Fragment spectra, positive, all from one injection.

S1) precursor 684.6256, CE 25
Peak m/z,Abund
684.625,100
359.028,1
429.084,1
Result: The ion is C43H83NNaO3+. This ion alone may not settle the call. RT 14.6 min.

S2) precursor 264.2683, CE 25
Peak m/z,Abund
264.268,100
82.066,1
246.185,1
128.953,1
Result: Ion formula probably C18H34N+. Possibly formed in the source. (p = 0.77). RT 14.6 min.
Annotated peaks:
- m/z 82.066 C5H8N+
- m/z 264.268 precursor

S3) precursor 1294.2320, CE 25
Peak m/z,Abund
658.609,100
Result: The ion is C82H162N2NaO6+. This ion alone may not settle the call. Some main peaks are unassigned, so the spectrum may be mixed. RT 14.6 min.

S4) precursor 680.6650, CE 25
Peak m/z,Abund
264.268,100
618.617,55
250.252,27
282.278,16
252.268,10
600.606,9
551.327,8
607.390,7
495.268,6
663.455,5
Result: Ranked ion formulas (unconfirmed): C42H86N3O3+, score 0.73. Top candidate: [M+H]+ of C42H85N3O3. Assuming C42H86N3O3+: main product ions: 618.617 C41H80NO2+, 264.268 C18H34N+, 252.268 C17H34N+, 250.252 C17H32N+. RT 14.6 min.

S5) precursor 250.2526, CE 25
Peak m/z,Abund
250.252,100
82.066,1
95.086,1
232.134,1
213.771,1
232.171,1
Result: Ion formula probably C17H32N+. Possibly formed in the source. RT 14.6 min.

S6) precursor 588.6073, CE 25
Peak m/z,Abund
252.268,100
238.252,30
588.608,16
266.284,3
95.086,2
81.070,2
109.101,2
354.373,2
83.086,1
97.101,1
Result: Ion formula probably C40H78NO+. This ion alone may not settle the call. (p = 0.70). RT 14.6 min.
Annotated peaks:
- m/z 238.252 C16H32N+
- m/z 252.268 C17H34N+
- m/z 588.608 precursor

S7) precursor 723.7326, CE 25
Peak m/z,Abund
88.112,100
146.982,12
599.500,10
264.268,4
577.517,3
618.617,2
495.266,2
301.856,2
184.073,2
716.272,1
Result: Ranked ion formulas (unconfirmed): C46H95N2O3+, score 0.34. Low-mass fragments fit 88.112 C5H14N+. RT 14.6 min.

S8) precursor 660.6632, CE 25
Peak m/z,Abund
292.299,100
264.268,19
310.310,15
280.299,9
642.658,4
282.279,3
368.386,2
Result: The ion is C44H86NO2+. The spectrum may be mixed. RT 14.6 min.

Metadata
Organism: Homo sapiens
MS platform: ABI Sciex 6600 TripleTOF
Strain: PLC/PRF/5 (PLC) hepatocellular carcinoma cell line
Genotype: wild type
Material: Cultured cells
This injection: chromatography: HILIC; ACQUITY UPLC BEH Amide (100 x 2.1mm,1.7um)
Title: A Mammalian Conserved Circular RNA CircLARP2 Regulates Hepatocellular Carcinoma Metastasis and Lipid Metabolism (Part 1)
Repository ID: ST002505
